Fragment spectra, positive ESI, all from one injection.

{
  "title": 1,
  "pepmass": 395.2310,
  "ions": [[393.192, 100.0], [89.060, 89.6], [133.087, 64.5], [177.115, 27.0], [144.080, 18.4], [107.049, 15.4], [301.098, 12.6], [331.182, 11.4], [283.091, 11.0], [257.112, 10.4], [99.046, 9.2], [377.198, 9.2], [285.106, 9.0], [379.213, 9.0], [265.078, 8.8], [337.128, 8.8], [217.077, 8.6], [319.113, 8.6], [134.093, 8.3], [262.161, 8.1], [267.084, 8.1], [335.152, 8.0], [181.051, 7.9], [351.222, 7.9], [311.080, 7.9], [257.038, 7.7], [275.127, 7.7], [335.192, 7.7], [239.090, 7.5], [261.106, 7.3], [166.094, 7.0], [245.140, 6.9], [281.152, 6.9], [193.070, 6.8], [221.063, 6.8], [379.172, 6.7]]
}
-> Fragments with one fitting formula: 99.046 C5H7O2+, 89.060 C4H9O2+. Often a marker: 89.060 (polyethylene glycol unit); isomers are possible. RT = 3.6 min

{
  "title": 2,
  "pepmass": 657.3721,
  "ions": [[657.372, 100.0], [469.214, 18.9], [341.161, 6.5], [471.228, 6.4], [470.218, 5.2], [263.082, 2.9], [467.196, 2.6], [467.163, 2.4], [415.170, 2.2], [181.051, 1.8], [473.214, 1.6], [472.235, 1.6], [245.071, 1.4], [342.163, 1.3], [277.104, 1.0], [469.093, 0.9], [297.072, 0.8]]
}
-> Best ion formula, uncertain: C28H58NaO15+. This ion alone may not settle the call. RT = 3.5 min

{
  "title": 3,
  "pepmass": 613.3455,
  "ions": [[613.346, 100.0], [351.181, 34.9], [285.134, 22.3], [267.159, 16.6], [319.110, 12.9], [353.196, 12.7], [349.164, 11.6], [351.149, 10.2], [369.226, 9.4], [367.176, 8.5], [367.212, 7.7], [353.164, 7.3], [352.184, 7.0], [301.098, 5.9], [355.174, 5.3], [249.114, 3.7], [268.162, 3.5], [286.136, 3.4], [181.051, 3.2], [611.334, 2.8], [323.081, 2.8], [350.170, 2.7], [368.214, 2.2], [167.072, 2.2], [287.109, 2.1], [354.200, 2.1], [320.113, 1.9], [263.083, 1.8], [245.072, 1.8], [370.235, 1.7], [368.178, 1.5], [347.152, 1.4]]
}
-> Best ion formula, uncertain: C26H54NaO14+. This ion alone may not settle the call. RT = 3.4 min

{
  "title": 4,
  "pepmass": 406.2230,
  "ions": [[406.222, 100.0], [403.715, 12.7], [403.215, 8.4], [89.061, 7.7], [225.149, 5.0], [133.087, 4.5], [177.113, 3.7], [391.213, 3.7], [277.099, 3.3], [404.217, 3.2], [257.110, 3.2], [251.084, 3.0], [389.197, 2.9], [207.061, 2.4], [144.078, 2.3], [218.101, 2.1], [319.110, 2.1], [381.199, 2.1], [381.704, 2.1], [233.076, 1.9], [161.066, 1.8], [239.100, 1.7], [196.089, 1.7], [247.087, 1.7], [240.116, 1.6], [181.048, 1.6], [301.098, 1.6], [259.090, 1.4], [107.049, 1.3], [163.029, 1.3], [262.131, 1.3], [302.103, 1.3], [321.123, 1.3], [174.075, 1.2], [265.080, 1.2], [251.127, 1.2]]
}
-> Precursor loses NH3 to 389.197. Best ion formula, uncertain: C22H32NO6+. This ion alone may not settle the call. RT = 3.6 min

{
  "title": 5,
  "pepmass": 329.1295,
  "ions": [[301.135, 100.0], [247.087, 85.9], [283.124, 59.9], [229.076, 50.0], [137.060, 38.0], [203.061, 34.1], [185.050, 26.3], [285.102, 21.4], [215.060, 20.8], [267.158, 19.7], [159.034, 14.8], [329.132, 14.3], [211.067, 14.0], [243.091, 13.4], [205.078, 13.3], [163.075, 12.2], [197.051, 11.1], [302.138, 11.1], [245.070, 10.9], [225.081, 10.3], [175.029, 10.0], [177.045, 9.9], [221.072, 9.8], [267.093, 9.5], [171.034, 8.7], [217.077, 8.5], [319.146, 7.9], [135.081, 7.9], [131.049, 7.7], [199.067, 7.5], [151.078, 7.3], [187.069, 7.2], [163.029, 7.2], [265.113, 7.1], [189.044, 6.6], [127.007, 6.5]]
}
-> Likely metal adduct ion. A better scan would help confirm this. Confidence 0.51. RT = 3.4 min

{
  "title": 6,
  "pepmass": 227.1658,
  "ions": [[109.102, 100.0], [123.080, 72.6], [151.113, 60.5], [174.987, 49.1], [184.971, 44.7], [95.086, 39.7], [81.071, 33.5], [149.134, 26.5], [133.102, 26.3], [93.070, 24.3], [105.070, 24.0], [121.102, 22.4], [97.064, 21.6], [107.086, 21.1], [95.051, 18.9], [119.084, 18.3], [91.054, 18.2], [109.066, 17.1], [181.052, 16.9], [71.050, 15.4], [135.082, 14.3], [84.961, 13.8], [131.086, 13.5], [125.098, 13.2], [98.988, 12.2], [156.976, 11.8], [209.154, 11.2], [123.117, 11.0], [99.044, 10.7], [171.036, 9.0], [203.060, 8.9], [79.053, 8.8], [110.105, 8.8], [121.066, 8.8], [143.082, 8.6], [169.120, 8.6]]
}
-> Precursor loses H2O to 209.154. Ion C13H23O3+, likely [M+H]+ of C13H22O3; structure open. Confidence 0.77. RT = 3.3 min

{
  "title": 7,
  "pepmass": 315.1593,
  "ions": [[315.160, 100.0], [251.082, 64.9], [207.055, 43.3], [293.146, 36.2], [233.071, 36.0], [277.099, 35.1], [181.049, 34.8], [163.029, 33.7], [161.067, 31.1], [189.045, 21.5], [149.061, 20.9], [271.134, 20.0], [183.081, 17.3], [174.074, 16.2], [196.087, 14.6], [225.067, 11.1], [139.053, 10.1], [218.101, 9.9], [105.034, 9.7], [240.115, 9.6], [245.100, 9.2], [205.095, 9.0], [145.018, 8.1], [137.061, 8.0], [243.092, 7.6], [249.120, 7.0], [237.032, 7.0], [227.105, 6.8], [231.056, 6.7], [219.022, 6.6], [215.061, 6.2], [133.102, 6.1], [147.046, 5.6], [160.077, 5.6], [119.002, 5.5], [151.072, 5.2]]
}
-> Best ion formula, uncertain: C19H23O4+. A better scan would help confirm this. Much of the strong signal is not assigned to this ion. RT = 3.4 min

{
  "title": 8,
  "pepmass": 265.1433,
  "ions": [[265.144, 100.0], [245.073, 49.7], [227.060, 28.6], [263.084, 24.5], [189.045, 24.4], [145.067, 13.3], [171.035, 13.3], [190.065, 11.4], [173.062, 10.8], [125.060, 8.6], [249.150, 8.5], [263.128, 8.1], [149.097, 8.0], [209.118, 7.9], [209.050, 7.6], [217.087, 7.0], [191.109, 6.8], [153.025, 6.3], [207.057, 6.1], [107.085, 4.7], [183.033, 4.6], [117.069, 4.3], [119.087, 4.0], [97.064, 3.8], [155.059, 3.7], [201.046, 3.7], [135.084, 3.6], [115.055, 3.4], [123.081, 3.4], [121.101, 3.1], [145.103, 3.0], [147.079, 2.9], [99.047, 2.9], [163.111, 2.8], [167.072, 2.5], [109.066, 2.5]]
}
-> Best ion formula, uncertain: C15H21O4+. Much of the strong signal is not assigned to this ion. RT = 3.5 min

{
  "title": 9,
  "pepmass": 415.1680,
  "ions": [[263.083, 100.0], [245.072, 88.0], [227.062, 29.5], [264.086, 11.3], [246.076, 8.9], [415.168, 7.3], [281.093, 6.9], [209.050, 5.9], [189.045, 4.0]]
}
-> Tentative formulas, best first: C22H27N2O4S+ 0.36. RT = 3.5 min

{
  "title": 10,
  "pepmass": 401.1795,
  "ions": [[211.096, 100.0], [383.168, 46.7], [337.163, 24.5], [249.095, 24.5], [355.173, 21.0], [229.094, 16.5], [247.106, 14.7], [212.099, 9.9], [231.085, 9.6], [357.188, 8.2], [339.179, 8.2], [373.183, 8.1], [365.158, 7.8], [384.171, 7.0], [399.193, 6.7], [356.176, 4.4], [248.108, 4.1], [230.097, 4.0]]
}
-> Precursor loses H2O to 383.168, CH2O2 to 355.173, CH2O2 + H2O to 337.163. Best ion formula, uncertain: C17H30NaO9+. A better scan would help confirm this. Confidence 0.63. RT = 3.5 min

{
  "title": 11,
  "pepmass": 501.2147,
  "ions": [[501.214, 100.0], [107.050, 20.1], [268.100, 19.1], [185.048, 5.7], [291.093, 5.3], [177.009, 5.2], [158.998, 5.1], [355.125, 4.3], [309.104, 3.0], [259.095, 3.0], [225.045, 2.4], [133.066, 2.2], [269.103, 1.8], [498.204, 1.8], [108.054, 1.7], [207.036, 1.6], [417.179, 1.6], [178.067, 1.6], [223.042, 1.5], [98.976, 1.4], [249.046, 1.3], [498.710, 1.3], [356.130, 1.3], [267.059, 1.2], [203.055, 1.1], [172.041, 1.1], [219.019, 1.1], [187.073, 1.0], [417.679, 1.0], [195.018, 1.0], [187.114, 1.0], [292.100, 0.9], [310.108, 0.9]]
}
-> Tentatively OCC1OC(OC(CCc2ccc(O)cc2)CC(O)CCc2ccc(O)cc2)C(O)C(O)C1O or a related isomer (C25H34O9, [M+Na]+). RT = 3.6 min

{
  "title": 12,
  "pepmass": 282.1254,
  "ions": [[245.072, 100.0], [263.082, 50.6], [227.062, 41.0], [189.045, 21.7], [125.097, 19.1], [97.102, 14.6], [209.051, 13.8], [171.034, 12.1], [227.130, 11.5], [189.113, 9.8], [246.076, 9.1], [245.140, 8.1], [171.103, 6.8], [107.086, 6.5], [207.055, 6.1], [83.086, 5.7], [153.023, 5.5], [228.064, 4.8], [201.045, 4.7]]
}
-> Fragments with one fitting formula: 107.086 C8H11+, 97.102 C7H13+, 83.086 C6H11+. Tentative formulas, best first: C15H21ClNO2+ 0.24. RT = 3.4 min

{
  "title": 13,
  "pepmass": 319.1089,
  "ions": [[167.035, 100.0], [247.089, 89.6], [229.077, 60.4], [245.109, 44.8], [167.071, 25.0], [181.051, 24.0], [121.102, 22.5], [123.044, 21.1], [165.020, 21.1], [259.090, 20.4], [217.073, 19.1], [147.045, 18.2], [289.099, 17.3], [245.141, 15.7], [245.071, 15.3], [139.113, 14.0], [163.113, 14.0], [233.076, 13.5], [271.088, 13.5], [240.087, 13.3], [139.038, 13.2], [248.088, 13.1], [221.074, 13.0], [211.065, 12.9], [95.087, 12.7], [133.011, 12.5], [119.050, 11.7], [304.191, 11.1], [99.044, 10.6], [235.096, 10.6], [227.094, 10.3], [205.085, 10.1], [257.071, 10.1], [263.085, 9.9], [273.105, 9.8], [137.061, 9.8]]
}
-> Likely metal adduct ion. Confidence 0.52. RT = 3.5 min

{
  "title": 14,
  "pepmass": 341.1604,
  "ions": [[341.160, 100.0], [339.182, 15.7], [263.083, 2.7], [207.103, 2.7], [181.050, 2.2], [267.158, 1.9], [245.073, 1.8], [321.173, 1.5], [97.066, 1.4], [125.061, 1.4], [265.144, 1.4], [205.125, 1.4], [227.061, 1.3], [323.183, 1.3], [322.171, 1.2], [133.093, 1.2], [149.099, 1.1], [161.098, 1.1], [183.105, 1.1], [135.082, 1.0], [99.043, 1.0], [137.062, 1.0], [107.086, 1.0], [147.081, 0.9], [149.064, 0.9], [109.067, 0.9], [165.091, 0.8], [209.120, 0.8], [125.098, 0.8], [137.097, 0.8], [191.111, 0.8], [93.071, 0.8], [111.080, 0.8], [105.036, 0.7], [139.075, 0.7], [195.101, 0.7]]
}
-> Precursor loses C2H2O3 to 267.158. Fragments with one fitting formula: 125.061 C7H9O2+. RT = 3.5 min

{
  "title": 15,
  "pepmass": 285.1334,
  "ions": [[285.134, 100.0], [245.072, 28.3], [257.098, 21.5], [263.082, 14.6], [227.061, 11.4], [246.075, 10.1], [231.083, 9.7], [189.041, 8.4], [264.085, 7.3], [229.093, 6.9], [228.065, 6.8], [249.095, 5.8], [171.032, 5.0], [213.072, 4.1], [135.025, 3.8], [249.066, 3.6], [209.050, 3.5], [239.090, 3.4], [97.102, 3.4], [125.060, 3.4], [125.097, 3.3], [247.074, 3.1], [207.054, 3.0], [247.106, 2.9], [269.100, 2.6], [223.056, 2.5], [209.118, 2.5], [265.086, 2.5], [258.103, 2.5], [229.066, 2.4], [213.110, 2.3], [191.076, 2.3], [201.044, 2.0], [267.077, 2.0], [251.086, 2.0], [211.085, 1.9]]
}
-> Likely calcium adduct ion: CaC12H25N2OS+. Confidence 0.67. RT = 3.4 min

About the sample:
Organism or sample type: Homo sapiens
Acquired on: impact
Preparation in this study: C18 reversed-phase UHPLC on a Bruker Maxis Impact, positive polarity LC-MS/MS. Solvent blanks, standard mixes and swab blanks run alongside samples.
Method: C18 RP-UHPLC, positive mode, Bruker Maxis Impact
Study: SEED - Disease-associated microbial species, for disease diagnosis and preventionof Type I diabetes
